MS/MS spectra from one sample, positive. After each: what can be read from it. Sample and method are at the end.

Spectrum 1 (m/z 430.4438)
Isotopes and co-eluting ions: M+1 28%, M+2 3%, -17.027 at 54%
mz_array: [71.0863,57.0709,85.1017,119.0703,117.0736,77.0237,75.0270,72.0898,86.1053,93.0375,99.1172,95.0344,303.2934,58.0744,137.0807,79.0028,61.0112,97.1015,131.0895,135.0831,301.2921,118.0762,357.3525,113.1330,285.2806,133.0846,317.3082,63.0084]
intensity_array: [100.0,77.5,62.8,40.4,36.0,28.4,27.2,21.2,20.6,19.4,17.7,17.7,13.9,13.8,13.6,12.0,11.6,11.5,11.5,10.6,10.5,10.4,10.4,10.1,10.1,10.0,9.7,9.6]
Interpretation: By mass alone: 119.0703 C5H11O3+, 113.1330 C8H17+, 99.1172 C7H15+, 97.1015 C7H13+, 85.1017 C6H13+, 77.0237 C2H5O3+, 71.0863 C5H11+. tR 13.5 min. Collision energy 30.

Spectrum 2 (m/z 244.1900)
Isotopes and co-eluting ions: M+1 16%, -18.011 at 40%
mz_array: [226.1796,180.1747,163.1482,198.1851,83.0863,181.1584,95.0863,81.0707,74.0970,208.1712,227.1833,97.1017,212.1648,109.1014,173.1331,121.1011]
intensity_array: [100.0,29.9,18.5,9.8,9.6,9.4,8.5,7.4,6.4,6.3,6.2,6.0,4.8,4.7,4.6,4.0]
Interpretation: C13H26NO3+; most likely C13H25NO3 as [M+H]+. No structure assigned. tR 13.5 min. Collision energy 30.

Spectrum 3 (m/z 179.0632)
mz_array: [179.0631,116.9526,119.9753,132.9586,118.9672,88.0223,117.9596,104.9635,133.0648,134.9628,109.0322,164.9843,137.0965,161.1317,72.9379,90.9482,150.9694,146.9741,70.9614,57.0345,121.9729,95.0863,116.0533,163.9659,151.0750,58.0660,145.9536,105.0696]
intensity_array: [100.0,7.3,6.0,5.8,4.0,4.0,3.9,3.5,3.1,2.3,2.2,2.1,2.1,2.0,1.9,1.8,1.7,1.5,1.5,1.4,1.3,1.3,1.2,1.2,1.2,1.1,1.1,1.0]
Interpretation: By mass alone: 105.0696 C8H9+. tR 13.5 min. Collision energy 30.

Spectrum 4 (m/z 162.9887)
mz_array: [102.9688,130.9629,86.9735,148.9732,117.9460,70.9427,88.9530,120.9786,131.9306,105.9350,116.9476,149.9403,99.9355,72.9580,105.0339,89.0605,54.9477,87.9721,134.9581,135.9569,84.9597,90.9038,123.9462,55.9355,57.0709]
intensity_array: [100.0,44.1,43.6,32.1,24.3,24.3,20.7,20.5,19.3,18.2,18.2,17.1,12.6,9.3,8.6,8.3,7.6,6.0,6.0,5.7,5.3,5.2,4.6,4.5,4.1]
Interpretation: Reads as inorganic or metal-containing ion. tR 13.5 min. Collision energy 30.

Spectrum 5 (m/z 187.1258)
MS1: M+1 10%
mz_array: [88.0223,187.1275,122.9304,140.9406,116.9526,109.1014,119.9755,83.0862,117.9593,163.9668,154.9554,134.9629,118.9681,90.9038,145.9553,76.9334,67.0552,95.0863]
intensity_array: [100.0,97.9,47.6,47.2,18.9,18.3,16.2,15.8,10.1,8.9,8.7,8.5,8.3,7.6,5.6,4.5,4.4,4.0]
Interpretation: Tentatively 3-cyclohexyl-1,1-dimethylthiourea, CN(C)C(=S)NC1CCCCC1 (C9H18N2S, [M+H]+). tR 13.5 min. Collision energy 30.

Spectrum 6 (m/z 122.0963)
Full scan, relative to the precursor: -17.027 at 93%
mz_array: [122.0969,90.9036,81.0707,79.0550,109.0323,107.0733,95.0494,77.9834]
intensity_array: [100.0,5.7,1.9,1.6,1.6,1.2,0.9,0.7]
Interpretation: Ion formula C8H12N+; adduct and structure open. tR 13.5 min. Collision energy 30.

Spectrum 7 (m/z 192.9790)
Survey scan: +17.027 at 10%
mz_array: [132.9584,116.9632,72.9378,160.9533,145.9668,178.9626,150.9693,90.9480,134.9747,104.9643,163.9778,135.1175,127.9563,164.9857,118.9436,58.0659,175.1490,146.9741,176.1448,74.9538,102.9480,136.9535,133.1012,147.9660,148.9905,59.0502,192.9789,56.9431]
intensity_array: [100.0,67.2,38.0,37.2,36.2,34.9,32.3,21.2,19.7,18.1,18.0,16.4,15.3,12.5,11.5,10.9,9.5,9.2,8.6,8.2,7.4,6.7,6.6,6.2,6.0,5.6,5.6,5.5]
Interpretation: Reads as inorganic or metal-containing ion. tR 13.5 min. Collision energy 30.

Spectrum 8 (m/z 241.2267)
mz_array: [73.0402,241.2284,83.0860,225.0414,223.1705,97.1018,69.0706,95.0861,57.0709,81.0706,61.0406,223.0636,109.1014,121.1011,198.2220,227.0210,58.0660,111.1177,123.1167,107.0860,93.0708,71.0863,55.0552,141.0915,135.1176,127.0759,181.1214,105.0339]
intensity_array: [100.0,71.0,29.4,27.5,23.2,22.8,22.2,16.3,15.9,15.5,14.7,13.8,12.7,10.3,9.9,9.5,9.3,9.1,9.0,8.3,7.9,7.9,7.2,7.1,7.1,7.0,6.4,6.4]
label: ["C2H5N2O+","precursor","C6H11+",null,null,"C7H13+","C5H9+","C7H11+","C4H9+","C6H9+",null,null,"C8H13+","C9H13+","C13H28N+ (HNCO lost)",null,"C3H8N+","C8H15+","C9H15+","C8H11+","C7H9+","C5H11+","C4H7+",null,null,null,null,null]
Interpretation: Ion formula probably C14H29N2O+. tR 13.5 min. Collision energy 30.

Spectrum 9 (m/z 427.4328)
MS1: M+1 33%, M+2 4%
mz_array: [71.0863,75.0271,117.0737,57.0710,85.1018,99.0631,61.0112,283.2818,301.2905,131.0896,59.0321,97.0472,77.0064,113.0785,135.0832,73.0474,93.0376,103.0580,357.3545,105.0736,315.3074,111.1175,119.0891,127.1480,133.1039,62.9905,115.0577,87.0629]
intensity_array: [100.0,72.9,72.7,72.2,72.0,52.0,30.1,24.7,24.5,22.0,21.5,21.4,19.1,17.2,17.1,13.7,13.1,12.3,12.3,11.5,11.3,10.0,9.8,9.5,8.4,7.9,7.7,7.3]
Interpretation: By mass alone: 127.1480 C9H19+, 111.1175 C8H15+, 85.1018 C6H13+, 71.0863 C5H11+. tR 13.5 min. Collision energy 30.

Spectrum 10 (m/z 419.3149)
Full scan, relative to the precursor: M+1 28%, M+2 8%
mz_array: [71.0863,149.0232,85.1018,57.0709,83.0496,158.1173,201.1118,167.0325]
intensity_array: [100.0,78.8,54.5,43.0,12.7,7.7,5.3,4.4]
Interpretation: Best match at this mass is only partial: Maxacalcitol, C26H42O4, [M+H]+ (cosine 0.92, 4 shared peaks). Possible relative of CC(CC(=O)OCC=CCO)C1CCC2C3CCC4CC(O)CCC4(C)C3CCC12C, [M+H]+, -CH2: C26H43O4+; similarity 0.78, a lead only. Ranked ion formulas (unconfirmed): C26H43O4+, score 0.88. Assuming C26H43O4+: fragment formulas: 149.0232 C8H5O3+, 85.1018 C6H13+, 83.0496 C5H7O+, 71.0863 C5H11+, 57.0709 C4H9+. tR 13.5 min. Collision energy 30.

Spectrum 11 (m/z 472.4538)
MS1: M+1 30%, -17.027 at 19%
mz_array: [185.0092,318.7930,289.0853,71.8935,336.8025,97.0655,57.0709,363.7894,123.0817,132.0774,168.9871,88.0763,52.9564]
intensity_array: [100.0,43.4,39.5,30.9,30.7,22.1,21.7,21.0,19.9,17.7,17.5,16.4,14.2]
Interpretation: By mass alone: 97.0655 C6H9O+, 88.0763 C4H10NO+. tR 13.5 min. Collision energy 30.

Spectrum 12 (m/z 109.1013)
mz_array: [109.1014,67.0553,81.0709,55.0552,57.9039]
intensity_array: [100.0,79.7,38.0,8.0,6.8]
label: ["precursor","C5H7+ (C3H6 lost)","C6H9+ (C2H4 lost)","C4H7+ (C4H6 lost)",null]
Interpretation: Ion formula C8H13+; adduct and structure open. A better scan would help confirm this. tR 13.6 min. Collision energy 30.

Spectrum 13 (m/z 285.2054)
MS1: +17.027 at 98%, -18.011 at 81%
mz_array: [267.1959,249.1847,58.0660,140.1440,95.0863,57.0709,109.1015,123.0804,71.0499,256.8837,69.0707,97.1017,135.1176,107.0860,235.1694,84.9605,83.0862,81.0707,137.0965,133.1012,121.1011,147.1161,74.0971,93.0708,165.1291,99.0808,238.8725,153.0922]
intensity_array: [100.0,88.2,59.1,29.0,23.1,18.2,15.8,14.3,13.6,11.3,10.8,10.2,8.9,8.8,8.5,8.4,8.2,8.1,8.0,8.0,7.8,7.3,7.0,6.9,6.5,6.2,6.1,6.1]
label: ["C16H27O3+ (H2O lost)","C16H25O2+ (2 H2O lost)",null,null,"C7H11+","C4H9+","C8H13+","C8H11O+","C4H7O+",null,"C5H9+","C7H13+","C10H15+","C8H11+","C15H23O2+ (CH6O2 lost)",null,"C6H11+","C6H9+","C9H13O+","C10H13+","C9H13+",null,null,"C7H9+",null,"C6H11O+",null,"C9H13O2+"]
Interpretation: C16H29O4+; most likely C16H28O4 as [M+H]+. No structure assigned. tR 13.6 min. Collision energy 30.

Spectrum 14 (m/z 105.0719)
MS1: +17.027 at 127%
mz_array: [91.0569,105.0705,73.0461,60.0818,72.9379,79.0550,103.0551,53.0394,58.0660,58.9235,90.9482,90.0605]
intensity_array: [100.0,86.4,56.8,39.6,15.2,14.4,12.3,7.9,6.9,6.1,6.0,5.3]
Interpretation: Precursor loses CH4O to 73.0461. By mass alone: 103.0551 C8H7+, 79.0550 C6H7+, 53.0394 C4H5+. tR 13.6 min. Collision energy 30.

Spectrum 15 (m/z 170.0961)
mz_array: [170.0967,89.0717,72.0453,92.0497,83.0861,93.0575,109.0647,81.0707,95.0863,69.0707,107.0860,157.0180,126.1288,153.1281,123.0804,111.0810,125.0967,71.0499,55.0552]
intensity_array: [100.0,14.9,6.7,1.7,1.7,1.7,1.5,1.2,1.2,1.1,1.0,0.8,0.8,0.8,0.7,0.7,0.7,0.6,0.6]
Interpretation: Ion formula C12H12N+; adduct and structure open. May be an in-source fragment. tR 13.6 min. Collision energy 30.

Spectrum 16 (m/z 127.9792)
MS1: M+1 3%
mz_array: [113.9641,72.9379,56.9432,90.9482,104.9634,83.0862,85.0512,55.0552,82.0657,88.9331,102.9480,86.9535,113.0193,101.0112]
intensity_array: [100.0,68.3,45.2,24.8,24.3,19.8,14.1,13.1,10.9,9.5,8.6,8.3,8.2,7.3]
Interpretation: Reads as inorganic or metal-containing ion. tR 13.6 min. Collision energy 30.

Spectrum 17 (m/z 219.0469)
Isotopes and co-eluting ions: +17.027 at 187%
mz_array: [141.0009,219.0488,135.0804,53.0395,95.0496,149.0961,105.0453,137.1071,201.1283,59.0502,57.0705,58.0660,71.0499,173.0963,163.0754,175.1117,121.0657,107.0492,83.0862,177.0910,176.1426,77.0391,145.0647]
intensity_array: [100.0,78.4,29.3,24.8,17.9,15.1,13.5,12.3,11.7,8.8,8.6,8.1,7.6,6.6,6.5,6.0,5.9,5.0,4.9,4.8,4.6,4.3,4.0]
label: ["C6H5O2S+ (*S(=O)(=O)c1ccccc1)","precursor",null,"C4H5+","C6H7O+",null,null,null,null,null,null,null,"C4H7O+",null,null,null,"C8H9O+ (C4H2OS lost)","C7H7O+",null,null,null,"C6H5+ phenyl","C10H9O+ (C2H2OS lost)"]
Interpretation: [M+H]+ of C12H10O2S, probably Diphenylsulfone, O=S(=O)(c1ccccc1)c1ccccc1. tR 13.6 min. Collision energy 30.
Possible structures for C12H10O2S [M+H]+ (probability): Diphenylsulfone, O=S(=O)(c1ccccc1)c1ccccc1, p=0.87; not listed, p=0.13

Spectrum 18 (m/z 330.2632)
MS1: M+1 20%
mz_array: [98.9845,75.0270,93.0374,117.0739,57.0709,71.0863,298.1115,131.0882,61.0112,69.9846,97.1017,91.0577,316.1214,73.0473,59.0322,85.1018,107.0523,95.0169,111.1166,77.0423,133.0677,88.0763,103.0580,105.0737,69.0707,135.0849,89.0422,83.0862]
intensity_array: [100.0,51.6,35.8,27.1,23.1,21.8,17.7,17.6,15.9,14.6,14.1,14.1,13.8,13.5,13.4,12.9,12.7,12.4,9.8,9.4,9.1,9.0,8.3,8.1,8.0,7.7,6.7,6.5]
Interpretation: C18H36NO4+; most likely C18H32O4 as [M+NH4]+. No structure assigned. Much of the strong signal is not assigned to this ion. tR 13.6 min. Collision energy 30.

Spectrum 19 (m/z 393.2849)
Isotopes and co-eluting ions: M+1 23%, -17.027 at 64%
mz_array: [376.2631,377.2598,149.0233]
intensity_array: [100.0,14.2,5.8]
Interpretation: Ion formula probably C21H37N4O3+. Another ion of the same compound would help confirm this. tR 13.6 min. Collision energy 30.

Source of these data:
Source: Homo sapiens
MS platform: Agilent 6545 QTOF
Sample metadata: material: breast cancer cells; extract: 80% methanol; genotype: KDM2B knockdown (shKDM2B); strain: MDA-MB-231; chromatography: Reversed phase; Agilent InfityLab Poroshell 120 SB-C18 (100 x 2.1mm, 2.7um)
Title: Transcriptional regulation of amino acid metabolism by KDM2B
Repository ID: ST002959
